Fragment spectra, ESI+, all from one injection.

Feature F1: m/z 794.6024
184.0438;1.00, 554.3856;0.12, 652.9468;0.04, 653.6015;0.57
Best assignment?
Tentative composition C46H85NO7P+. Estimated probability 0.60. RT 21.1 min.

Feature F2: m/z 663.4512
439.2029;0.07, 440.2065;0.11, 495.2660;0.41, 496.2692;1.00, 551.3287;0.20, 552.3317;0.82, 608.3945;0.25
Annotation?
Likely Tris(2,4-di-tert-butylphenyl)phosphate, CC(C)(C)c1ccc(OP(=O)(Oc2ccc(C(C)(C)C)cc2C(C)(C)C)Oc2ccc(C(C)(C)C)cc2C(C)(C)C)c(C(C)(C)C)c1 (C42H63O4P, [M+H]+). RT 21.2 min.

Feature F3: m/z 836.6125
184.0509;1.00, 652.6009;0.11 C44H78NO2+, 653.5972;0.09 C41H82O3P+, 775.8177;0.09, 776.6180;0.81, 777.6008;0.59 C46H84NO6P+•
Best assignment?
Likely formula C48H86NO8P ([M+H]+, ion C48H87NO8P+). This scan alone may not settle the call. Estimated probability 0.78. RT 21.5 min.

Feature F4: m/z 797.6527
184.0723;1.00 C5H15NO4P+, 184.9984;0.06 C7H6O4P+, 737.5733;0.04, 779.6646;0.14
Annotation?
Probably SM 41:3;O2, C46H89N2O6P, as [M+H]+. This scan alone may not settle the call. Estimated probability 0.72. RT 21.6 min.

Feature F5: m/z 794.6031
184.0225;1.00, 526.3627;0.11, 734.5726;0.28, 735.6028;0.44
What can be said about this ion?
Tentative composition C46H85NO7P+. RT 21.6 min.

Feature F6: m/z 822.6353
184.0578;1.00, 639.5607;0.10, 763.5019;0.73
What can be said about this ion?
Tentative composition C48H89NO7P+. This scan alone may not settle the call. RT 21.7 min.

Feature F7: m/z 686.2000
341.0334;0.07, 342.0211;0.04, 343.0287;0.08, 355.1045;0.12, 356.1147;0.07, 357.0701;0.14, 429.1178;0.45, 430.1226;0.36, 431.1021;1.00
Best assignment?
Likely siloxane background ion. This scan alone may not settle the call. Estimated probability 0.93. RT 21.8 min.

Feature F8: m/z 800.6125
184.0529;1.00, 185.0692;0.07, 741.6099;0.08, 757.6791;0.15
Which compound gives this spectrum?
Tentative composition C45H87NO8P+. RT 21.9 min.

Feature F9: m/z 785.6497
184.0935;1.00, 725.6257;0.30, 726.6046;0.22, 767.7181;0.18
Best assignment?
Tentative composition C45H90N2O6P+. This scan alone may not settle the call. RT 22.0 min.

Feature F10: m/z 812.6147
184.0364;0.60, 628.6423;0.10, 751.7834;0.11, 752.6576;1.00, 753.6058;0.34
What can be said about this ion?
Composition C46H87NO8P+; not identified further. This scan alone may not settle the call. RT 22.0 min.

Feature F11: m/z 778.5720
361.3135;0.06, 387.3335;0.37, 392.3191;1.00, 418.3422;0.32 C23H49NO3P+, 637.6475;0.05, 760.6463;0.19
Which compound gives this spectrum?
Tentative composition C45H81NO7P+. This scan alone may not settle the call. Estimated probability 0.79. RT 22.0 min.

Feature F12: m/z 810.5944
146.9816;1.00 C2H5NaO4P+, 184.0731;0.74, 467.2525;0.06 C23H41NaO6P+, 605.5496;0.47 C39H73O4+, 606.5533;0.08, 627.5308;0.66, 628.5356;0.11, 751.5229;0.17 C41H77NaO8P+, 810.5977;0.06 precursor
Which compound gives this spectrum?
Tentative composition C44H86NNaO8P+. This scan alone may not settle the call. Estimated probability 0.88. RT 22.1 min.

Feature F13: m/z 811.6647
184.0985;1.00 C12H12N2+•, 184.9763;0.06, 752.6573;0.18, 753.6242;0.05 C44H86N2O5P+, 793.8047;0.15, 794.7795;0.09
Annotation?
Likely formula C47H91N2O6P ([M+H]+, ion C47H92N2O6P+). This scan alone may not settle the call. Estimated probability 0.71. RT 22.1 min.

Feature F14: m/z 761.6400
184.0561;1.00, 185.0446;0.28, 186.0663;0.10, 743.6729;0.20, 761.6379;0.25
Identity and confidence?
Tentative composition C43H88N2O6P+. What was isolated is the M+2 isotope of that ion. RT 22.2 min.

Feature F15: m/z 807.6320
146.9817;0.13 C2H5NaO4P+, 624.5679;1.00, 625.5721;0.19, 748.5609;0.39 C42H80NNaO6P+, 749.5651;0.08
What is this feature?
Tentatively the lipid SM 40:2;O2 (C45H89N2O6P, [M+Na]+). Estimated probability 0.50. RT 22.3 min.

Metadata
Organism or sample type: Homo sapiens
Mass spectrometer: LTQ Velos ETD
Study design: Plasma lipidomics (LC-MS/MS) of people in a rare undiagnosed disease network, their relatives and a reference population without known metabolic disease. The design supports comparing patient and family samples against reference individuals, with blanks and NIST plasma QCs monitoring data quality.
Method: LC-MS/MS lipidomics positive mode
Material: blood plasma
Clinical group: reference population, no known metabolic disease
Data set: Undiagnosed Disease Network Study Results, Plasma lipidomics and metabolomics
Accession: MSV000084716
